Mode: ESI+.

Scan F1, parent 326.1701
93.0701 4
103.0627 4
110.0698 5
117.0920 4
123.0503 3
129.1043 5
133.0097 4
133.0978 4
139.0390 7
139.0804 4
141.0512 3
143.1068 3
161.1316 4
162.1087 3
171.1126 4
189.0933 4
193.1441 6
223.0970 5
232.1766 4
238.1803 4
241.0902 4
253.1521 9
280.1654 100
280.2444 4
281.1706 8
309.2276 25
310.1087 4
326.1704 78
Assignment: Ion C15H24N3O5+, likely [M+H]+ of C15H23N3O5; structure open. Likely class: Carboxylic acids and derivatives. This scan alone may not settle the call. (p = 0.76). RT 126 s.
Chance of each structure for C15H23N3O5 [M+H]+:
O=C(O)CCCCCCCC(=O)NC(Cc1cnc[nH]1)C(=O)O (in silico) (14%)
something else (86%)
Annotated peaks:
m/z 93.0701 C7H9+
m/z 139.0390 C7H7O3+ loss of C8H17N3O2
m/z 161.1316 C12H17+ loss of C3H7N3O5
m/z 193.1441 C9H21O4+ loss of C6H3N3O
m/z 223.0970 C12H15O4+ loss of C3H9N3O
m/z 280.1654 C14H22N3O3+ loss of CH2O2
m/z 326.1704 precursor

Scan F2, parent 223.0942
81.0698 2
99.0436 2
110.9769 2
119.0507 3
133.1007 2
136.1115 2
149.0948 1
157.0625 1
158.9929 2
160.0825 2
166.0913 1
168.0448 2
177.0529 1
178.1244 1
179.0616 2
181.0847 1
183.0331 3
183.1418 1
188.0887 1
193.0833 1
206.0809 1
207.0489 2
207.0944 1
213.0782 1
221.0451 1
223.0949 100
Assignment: Tentative composition C10H16NaO4+. This scan alone may not settle the call. RT 121 s.

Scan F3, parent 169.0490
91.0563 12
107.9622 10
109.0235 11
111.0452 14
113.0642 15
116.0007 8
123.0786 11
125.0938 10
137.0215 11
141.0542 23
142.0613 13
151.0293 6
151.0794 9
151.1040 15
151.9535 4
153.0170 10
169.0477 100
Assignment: Precursor loses CO to 141.0542. By mass alone: 111.0452 C6H7O2+. RT 102 s.

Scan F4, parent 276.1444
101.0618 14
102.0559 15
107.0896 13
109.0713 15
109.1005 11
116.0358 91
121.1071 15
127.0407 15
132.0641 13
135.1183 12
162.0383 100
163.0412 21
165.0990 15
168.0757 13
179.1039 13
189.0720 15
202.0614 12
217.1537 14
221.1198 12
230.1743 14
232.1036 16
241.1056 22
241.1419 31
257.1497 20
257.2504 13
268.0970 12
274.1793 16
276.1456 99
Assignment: By mass alone: 102.0559 C4H8NO2+. RT 118 s.

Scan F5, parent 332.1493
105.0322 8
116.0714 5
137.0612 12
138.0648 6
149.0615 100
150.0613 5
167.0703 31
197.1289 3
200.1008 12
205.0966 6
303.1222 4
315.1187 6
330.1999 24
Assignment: Composition C18H22NO5+; not identified further. Some main peaks are unassigned, so the spectrum may be mixed. RT 133 s.

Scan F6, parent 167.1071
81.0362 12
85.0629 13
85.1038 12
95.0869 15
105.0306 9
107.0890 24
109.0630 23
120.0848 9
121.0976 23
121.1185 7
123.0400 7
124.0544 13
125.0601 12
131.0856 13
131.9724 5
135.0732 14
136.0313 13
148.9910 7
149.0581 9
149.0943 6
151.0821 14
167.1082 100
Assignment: Precursor loses 2 H2O to 131.0856, C3H6 to 125.0601. RT 111 s.

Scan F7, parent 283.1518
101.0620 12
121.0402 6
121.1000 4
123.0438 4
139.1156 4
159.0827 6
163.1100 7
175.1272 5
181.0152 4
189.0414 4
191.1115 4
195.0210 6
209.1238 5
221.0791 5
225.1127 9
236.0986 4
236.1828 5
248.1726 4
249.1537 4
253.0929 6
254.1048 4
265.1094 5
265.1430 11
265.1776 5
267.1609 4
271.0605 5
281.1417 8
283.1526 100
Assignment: Tentative composition C15H23O5+. This scan alone may not settle the call. RT 134 s.

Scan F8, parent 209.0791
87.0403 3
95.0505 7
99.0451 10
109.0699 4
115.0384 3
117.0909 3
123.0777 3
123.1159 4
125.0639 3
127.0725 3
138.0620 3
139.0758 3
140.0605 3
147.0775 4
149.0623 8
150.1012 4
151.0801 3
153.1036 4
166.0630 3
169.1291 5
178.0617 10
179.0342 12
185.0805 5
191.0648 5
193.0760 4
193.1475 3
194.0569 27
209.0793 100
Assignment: Tentative composition C11H13O4+. This scan alone may not settle the call. RT 140 s.

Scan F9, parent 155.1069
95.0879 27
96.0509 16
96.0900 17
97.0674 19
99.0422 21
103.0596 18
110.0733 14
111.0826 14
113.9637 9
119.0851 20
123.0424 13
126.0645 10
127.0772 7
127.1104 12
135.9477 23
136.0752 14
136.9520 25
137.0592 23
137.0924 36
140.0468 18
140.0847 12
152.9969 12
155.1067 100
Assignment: Composition C9H15O2+; not identified further. RT 107 s.

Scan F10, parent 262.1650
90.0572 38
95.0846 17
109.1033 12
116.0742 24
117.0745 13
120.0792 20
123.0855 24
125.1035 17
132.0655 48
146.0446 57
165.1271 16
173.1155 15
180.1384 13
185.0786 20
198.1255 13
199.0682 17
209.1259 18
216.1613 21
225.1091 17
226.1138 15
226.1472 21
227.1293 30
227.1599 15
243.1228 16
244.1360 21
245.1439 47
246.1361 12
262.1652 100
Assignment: Tentative composition C12H24NO5+. RT 137 s.

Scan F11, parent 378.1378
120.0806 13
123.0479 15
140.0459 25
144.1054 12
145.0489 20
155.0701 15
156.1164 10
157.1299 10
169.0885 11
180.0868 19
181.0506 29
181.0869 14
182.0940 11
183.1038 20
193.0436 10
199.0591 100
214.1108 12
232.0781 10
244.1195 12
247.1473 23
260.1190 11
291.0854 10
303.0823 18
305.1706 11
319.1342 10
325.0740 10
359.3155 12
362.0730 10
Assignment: Ion C15H24NO10+, likely [M+NH4]+ of C15H20O10; structure open. This scan alone may not settle the call. (p = 0.76). RT 111 s.
Annotated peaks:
m/z 140.0459 C7H8O3+•
m/z 145.0489 C6H9O4+
m/z 155.0701 C8H11O3+
m/z 169.0885 C12H11N+•
m/z 180.0868 C6H14NO5+ loss of C9H10O5
m/z 181.0506 C9H9O4+ loss of C6H15NO6
m/z 181.0869 C10H13O3+ loss of C5H11NO7
m/z 182.0940 C10H14O3+•
m/z 183.1038 C13H13N+•
m/z 199.0591 C9H11O5+ loss of C6H13NO5
m/z 244.1195 C11H18NO5+ loss of C4H6O5

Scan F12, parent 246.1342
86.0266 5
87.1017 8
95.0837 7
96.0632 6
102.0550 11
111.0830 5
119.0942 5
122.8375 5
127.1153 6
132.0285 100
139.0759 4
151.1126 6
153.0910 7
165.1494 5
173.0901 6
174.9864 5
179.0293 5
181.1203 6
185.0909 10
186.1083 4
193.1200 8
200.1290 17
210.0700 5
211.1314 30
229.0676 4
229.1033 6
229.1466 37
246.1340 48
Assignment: Ion C11H20NO5+, likely [M+H]+ of C11H19NO5; structure open. This scan alone may not settle the call. (p = 0.74). RT 122 s.
Annotated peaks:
m/z 102.0550 C4H8NO2+ loss of C7H12O3
m/z 132.0285 C4H6NO4+ loss of C7H14O
m/z 139.0759 C8H11O2+ loss of C3H9NO3
m/z 151.1126 C10H15O+ loss of CH5NO4
m/z 153.0910 C9H13O2+ loss of C2H7NO3
m/z 200.1290 C10H18NO3+ loss of CH2O2
m/z 246.1340 precursor

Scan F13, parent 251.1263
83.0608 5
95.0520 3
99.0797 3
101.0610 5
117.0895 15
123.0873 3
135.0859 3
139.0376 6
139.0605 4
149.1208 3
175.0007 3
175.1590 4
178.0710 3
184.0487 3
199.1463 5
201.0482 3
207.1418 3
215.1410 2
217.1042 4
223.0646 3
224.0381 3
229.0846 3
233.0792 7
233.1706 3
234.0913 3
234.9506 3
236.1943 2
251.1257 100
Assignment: Tentative composition C12H20NaO4+. This scan alone may not settle the call. RT 121 s.

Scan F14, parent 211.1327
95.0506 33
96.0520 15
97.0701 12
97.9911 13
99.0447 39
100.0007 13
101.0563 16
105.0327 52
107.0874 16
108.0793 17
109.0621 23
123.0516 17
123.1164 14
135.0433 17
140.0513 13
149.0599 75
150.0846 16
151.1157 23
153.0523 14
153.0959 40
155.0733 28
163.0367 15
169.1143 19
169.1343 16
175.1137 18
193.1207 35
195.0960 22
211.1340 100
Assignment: Composition C12H19O3+; not identified further. RT 131 s.

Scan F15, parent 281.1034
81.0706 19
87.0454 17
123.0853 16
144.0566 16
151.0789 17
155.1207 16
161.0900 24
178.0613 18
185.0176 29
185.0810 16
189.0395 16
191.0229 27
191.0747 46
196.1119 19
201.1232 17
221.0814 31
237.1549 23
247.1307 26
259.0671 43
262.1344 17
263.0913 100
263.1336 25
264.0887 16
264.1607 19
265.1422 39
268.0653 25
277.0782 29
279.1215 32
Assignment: Composition C14H17O6+; not identified further. This scan alone may not settle the call. RT 142 s.

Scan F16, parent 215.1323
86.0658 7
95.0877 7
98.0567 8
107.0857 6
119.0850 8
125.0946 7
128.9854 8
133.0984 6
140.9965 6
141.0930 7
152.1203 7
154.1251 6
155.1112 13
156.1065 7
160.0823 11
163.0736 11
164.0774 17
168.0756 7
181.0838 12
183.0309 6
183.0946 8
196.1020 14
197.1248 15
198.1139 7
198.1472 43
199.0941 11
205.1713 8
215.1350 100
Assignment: Precursor loses C2H4O2 to 155.1112. By mass alone: 107.0857 C8H11+. RT 138 s.

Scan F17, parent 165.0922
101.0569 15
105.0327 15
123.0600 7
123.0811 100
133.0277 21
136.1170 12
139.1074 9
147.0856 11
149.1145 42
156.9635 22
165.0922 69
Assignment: Tentative composition C10H13O2+. This scan alone may not settle the call. RT 114 s.

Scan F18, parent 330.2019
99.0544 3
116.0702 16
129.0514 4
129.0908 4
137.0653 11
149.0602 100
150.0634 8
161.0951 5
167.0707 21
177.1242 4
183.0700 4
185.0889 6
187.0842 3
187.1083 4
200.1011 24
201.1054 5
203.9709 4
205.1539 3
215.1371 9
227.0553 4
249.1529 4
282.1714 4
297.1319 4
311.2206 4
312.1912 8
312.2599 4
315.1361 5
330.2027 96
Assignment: Tentative formulas, best first: C15H28N3O5+ (57% of fragment height). The first would be C15H27N3O5 as [M+H]+. If C15H28N3O5+: peaks explained: 312.1912 C15H26N3O4+, 187.1083 C8H15N2O3+, 167.0707 C9H11O3+, 161.0951 C11H13O+, 149.0602 C9H9O2+, 129.0908 C7H13O2+, 116.0702 C5H10NO2+. RT 135 s.

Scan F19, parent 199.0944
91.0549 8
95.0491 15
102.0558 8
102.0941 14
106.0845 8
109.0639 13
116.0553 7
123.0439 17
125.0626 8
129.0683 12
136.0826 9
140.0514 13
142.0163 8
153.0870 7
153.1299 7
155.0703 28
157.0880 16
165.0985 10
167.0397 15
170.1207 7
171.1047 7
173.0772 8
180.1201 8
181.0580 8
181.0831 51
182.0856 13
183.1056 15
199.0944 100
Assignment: Tentative composition C8H16NaO4+. Another ion of the same compound would help confirm this. RT 112 s.

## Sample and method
Species named by the depositors: Homo sapiens
MS platform: maXis
Preparation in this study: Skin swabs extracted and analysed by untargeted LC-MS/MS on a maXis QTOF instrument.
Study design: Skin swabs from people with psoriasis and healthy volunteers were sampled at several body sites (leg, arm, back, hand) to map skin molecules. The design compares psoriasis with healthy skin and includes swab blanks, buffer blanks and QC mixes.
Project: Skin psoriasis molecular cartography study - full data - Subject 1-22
Keywords: Skin, Psoriasis
Accession: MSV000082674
